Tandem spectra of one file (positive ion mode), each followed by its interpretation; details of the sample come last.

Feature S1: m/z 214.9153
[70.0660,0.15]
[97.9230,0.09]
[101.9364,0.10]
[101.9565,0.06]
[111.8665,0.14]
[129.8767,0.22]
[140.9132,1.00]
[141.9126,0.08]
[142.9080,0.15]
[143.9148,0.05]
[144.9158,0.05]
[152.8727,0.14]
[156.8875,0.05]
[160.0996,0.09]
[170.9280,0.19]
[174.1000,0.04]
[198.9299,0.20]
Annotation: Likely inorganic or metal-containing ion. tR 2.6 min.

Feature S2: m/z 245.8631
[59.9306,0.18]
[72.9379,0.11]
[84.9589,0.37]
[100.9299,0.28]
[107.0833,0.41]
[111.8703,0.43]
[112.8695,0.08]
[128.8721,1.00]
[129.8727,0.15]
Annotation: Likely inorganic or metal-containing ion. tR 2.7 min.

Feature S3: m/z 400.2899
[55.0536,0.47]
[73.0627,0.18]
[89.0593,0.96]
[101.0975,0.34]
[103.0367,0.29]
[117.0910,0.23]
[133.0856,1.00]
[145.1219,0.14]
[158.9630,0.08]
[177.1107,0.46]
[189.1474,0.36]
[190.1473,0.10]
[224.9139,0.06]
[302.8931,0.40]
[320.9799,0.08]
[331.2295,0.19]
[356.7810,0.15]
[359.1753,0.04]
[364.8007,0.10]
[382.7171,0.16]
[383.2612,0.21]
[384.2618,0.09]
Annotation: Ion formula probably C18H42NO8+. A better scan would help confirm this. tR 2.9 min.
Candidates for C18H38O8 [M+NH4]+, with the chance of each: CCCCOCCOCCOCCOCCOCCOCCOCCO (24%) | none of these (76%)
Assigned peaks: 189.1474 C10H21O3+ | 145.1219 C8H17O2+ | 133.0856 C6H13O3+ | 117.0910 C6H13O2+ | 89.0593 C4H9O2+ | 55.0536 C4H7+

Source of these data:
Source: Tolypocladium inflatum
Instrument: 6545 Q-TOF LC/MS
Preparation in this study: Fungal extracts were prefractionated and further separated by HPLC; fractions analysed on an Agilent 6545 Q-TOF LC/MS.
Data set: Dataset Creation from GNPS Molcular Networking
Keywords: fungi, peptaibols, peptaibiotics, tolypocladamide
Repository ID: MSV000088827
